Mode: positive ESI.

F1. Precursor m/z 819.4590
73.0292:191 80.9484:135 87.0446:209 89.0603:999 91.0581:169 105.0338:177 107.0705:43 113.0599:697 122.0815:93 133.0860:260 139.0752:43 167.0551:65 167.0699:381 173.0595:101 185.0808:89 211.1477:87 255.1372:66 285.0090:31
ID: Fragments with one fitting formula: 122.0815 C4H12NO3+, 89.0603 C4H9O2+, 87.0446 C4H7O2+, 73.0292 C3H5O2+. Commonly read as 89.0603 (polyethylene glycol unit), though other structures fit. tR 7.4 min.

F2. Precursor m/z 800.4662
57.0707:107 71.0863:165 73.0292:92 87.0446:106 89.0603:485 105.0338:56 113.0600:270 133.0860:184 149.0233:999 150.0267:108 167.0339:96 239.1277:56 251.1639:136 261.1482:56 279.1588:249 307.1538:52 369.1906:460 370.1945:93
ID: Fragments with one fitting formula: 89.0603 C4H9O2+, 87.0446 C4H7O2+, 73.0292 C3H5O2+, 71.0863 C5H11+, 57.0707 C4H9+. Commonly read as 89.0603 (polyethylene glycol unit), though other structures fit. tR 7.3 min.

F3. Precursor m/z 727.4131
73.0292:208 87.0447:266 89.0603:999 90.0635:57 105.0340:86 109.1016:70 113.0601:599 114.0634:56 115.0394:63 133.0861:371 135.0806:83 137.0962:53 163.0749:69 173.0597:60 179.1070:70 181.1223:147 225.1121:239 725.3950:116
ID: Tentative composition C34H63O16+. tR 7.3 min.
Annotated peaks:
  73.0292 C3H5O2+
  87.0447 C4H7O2+
  89.0603 C4H9O2+
  105.0340 C7H5O+
  109.1016 C8H13+
  113.0601 C6H9O2+
  115.0394 C5H7O3+
  135.0806 C9H11O+
  137.0962 C9H13O+
  163.0749 C10H11O2+
  179.1070 C11H15O2+
  181.1223 C11H17O2+
  225.1121 C12H17O4+

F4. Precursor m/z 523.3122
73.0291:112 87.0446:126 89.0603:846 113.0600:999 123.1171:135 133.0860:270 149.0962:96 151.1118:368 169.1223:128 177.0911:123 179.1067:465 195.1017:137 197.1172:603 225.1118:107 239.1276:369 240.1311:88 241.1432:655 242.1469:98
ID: Candidate ion formulas, none certain: C25H47O11+ 0.38. Fragments with one fitting formula: 89.0603 C4H9O2+, 87.0446 C4H7O2+, 73.0291 C3H5O2+. Commonly read as 89.0603 (polyethylene glycol unit), though other structures fit. tR 7.3 min.

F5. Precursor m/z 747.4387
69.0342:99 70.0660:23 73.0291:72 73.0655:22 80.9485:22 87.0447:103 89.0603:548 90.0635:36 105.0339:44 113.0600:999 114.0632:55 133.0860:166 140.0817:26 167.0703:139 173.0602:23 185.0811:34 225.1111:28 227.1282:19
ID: Tentative composition C34H67O17+. Another ion of the same compound would help confirm this. tR 7.5 min.
Annotated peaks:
  69.0342 C4H5O+
  73.0291 C3H5O2+
  87.0447 C4H7O2+
  89.0603 C4H9O2+
  105.0339 C7H5O+
  113.0600 C6H9O2+
  167.0703 C9H11O3+

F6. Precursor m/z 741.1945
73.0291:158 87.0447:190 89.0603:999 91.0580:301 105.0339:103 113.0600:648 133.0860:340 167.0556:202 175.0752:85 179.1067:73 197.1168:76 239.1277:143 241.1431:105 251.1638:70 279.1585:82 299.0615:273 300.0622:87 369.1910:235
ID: Fragments with one fitting formula: 89.0603 C4H9O2+, 87.0447 C4H7O2+, 73.0291 C3H5O2+. Commonly read as 89.0603 (polyethylene glycol unit), though other structures fit. tR 7.3 min.

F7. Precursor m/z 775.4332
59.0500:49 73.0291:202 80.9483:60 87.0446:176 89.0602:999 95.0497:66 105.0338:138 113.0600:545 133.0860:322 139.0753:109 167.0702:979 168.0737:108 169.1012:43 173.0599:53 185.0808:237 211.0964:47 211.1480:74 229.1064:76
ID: Fragments with one fitting formula: 89.0602 C4H9O2+, 87.0446 C4H7O2+, 73.0291 C3H5O2+. Commonly read as 89.0602 (polyethylene glycol unit), though other structures fit. tR 7.4 min.

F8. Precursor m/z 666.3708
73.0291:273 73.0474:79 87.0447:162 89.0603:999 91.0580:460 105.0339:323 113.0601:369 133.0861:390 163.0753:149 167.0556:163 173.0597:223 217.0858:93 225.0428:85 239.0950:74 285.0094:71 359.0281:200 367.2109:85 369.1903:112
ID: Tentative composition C31H56NO14+. The call may need more than this one scan. tR 7.3 min.
Annotated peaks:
  73.0291 C3H5O2+
  87.0447 C4H7O2+
  89.0603 C4H9O2+
  105.0339 C7H5O+
  113.0601 C6H9O2+
  163.0753 C10H11O2+
  167.0556 C5H11O6+
  217.0858 C13H13O3+
  285.0094 C7H9O12+
  359.0281 C13H11O12+
  367.2109 C20H31O6+
  369.1903 C19H29O7+

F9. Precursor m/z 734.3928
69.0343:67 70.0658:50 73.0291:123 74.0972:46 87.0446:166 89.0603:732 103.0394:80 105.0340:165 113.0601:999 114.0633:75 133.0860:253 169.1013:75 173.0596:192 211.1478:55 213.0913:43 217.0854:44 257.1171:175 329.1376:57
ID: Candidate ion formulas, none certain: C35H60NO15+ 0.18; C42H56NO10+ 0.15. Fragments with one fitting formula: 103.0394 C4H7O3+, 89.0603 C4H9O2+, 87.0446 C4H7O2+, 73.0291 C3H5O2+. Commonly read as 89.0603 (polyethylene glycol unit), though other structures fit. tR 7.4 min.

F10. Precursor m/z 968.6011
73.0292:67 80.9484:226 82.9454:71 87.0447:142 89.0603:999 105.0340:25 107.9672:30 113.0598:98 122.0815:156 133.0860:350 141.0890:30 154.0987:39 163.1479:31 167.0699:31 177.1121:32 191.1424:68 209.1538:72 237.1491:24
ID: Fragments with one fitting formula: 122.0815 C4H12NO3+, 89.0603 C4H9O2+, 87.0447 C4H7O2+, 73.0292 C3H5O2+. Commonly read as 89.0603 (polyethylene glycol unit), though other structures fit. tR 7.4 min.

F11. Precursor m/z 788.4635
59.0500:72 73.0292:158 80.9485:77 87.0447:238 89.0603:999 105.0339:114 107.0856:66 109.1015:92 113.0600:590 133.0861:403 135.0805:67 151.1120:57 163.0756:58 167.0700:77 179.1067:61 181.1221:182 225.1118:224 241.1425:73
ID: Fragments with one fitting formula: 89.0603 C4H9O2+, 87.0447 C4H7O2+, 73.0292 C3H5O2+, 59.0500 C3H7O+. Commonly read as 89.0603 (polyethylene glycol unit), though other structures fit. tR 7.4 min.

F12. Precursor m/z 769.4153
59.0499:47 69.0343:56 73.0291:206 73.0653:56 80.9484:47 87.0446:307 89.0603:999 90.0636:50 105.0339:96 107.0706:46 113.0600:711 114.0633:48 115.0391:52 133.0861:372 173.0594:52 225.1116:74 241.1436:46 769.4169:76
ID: Likely formula C34H66O17 ([M+Na]+, ion C34H66NaO17+). Another ion of the same compound would help confirm this. tR 7.4 min.
Annotated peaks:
  59.0499 C3H7O+
  69.0343 C4H5O+
  73.0291 C3H5O2+
  73.0653 C4H9O+
  87.0446 C4H7O2+
  89.0603 C4H9O2+
  105.0339 C7H5O+
  107.0706 C4H11O3+
  113.0600 C6H9O2+
  115.0391 C5H7O3+
  769.4169 C34H66NaO17+ (precursor)

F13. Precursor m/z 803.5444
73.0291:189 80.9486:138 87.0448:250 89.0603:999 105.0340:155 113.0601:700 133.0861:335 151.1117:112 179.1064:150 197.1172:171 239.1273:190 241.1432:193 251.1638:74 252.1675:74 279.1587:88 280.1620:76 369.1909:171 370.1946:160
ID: Fragments with one fitting formula: 89.0603 C4H9O2+, 87.0448 C4H7O2+, 73.0291 C3H5O2+. Commonly read as 89.0603 (polyethylene glycol unit), though other structures fit. tR 7.4 min.

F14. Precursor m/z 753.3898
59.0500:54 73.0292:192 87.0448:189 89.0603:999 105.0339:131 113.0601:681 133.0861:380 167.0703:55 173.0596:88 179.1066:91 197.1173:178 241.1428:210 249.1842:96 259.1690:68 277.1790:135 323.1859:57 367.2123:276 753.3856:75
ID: Candidate ion formulas, none certain: C35H61O17+ 0.28. Fragments with one fitting formula: 89.0603 C4H9O2+, 87.0448 C4H7O2+, 73.0292 C3H5O2+, 59.0500 C3H7O+. Commonly read as 89.0603 (polyethylene glycol unit), though other structures fit. tR 7.3 min.

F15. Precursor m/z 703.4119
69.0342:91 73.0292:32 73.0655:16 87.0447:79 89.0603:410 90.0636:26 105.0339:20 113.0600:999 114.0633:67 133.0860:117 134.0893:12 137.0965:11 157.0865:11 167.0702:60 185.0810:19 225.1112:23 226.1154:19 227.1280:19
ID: Tentative composition C32H63O16+. tR 7.3 min.
Annotated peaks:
  69.0342 C4H5O+
  87.0447 C4H7O2+
  89.0603 C4H9O2+
  113.0600 C6H9O2+
  167.0702 C9H11O3+
Ranked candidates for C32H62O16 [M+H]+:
  C=C(C)C(=O)OCCOCCOCCOCCOCCOCCOCCOCCOCCOCCOCCOCCOCCOCCO, p=32%
  other, p=68%

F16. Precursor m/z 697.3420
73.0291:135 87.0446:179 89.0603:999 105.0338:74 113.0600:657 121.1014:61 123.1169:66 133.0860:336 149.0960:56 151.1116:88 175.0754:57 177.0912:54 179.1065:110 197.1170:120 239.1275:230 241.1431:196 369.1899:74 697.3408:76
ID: Candidate ion formulas, none certain: C35H53O14+ 0.14. Fragments with one fitting formula: 89.0603 C4H9O2+, 87.0446 C4H7O2+, 73.0291 C3H5O2+. Commonly read as 89.0603 (polyethylene glycol unit), though other structures fit. tR 7.4 min.

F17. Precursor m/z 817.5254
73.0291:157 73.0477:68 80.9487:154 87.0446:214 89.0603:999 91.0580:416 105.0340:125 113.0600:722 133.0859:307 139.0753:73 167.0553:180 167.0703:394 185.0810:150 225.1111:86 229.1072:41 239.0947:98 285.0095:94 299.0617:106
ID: Fragments with one fitting formula: 89.0603 C4H9O2+, 87.0446 C4H7O2+, 73.0291 C3H5O2+. Commonly read as 89.0603 (polyethylene glycol unit), though other structures fit. tR 7.4 min.

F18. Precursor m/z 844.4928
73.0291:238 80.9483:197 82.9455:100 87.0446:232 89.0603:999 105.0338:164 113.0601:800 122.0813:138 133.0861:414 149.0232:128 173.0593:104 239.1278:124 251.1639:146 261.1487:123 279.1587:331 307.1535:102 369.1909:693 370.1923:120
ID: Fragments with one fitting formula: 122.0813 C4H12NO3+, 89.0603 C4H9O2+, 87.0446 C4H7O2+, 73.0291 C3H5O2+. Commonly read as 89.0603 (polyethylene glycol unit), though other structures fit. tR 7.4 min.

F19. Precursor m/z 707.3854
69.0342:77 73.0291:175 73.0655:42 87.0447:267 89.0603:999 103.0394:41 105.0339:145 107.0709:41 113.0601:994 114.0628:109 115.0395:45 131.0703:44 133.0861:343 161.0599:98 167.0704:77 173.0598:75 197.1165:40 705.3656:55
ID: Candidate ion formulas, none certain: C34H59O15+ 0.22. Fragments with one fitting formula: 89.0603 C4H9O2+, 87.0447 C4H7O2+, 73.0291 C3H5O2+. Commonly read as 89.0603 (polyethylene glycol unit), though other structures fit. tR 7.3 min.

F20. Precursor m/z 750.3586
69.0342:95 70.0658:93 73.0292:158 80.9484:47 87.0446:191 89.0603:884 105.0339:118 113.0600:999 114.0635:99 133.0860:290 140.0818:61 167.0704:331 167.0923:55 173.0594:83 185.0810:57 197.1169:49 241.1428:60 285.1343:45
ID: Fragments with one fitting formula: 89.0603 C4H9O2+, 87.0446 C4H7O2+, 73.0292 C3H5O2+, 70.0658 C4H8N+. Commonly read as 89.0603 (polyethylene glycol unit), though other structures fit. tR 7.4 min.

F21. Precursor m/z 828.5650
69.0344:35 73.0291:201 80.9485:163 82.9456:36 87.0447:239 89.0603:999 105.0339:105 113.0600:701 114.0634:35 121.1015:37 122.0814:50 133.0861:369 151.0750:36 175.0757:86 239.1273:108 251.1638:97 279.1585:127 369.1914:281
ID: Fragments with one fitting formula: 89.0603 C4H9O2+, 87.0447 C4H7O2+, 73.0291 C3H5O2+. Commonly read as 89.0603 (polyethylene glycol unit), though other structures fit. tR 7.4 min.

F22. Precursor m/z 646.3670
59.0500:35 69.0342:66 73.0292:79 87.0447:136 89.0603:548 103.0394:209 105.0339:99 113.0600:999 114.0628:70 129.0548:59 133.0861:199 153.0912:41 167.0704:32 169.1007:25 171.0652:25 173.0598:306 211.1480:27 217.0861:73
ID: Fragments with one fitting formula: 103.0394 C4H7O3+, 89.0603 C4H9O2+, 87.0447 C4H7O2+, 73.0292 C3H5O2+. Commonly read as 89.0603 (polyethylene glycol unit), though other structures fit. tR 7.3 min.

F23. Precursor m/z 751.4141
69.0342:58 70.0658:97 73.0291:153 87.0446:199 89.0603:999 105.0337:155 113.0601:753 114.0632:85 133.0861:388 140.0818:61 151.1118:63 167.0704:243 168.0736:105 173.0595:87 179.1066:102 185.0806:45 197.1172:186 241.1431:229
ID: Fragments with one fitting formula: 89.0603 C4H9O2+, 87.0446 C4H7O2+, 73.0291 C3H5O2+, 70.0658 C4H8N+. Commonly read as 89.0603 (polyethylene glycol unit), though other structures fit. tR 7.3 min.

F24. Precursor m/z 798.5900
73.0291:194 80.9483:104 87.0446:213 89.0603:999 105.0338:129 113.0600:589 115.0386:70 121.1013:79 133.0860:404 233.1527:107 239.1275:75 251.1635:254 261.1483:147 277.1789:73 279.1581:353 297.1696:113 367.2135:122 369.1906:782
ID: Fragments with one fitting formula: 89.0603 C4H9O2+, 87.0446 C4H7O2+, 73.0291 C3H5O2+. Commonly read as 89.0603 (polyethylene glycol unit), though other structures fit. tR 7.4 min.

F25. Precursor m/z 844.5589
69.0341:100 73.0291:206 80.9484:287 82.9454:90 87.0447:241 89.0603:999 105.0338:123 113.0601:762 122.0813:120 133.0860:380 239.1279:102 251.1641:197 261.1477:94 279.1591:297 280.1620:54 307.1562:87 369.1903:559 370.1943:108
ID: Fragments with one fitting formula: 122.0813 C4H12NO3+, 89.0603 C4H9O2+, 87.0447 C4H7O2+, 73.0291 C3H5O2+. Commonly read as 89.0603 (polyethylene glycol unit), though other structures fit. tR 7.4 min.

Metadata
Organism or sample type: Theonella swinhoei
MS platform: Q Exactive
Strain: yellow chemotype
Study: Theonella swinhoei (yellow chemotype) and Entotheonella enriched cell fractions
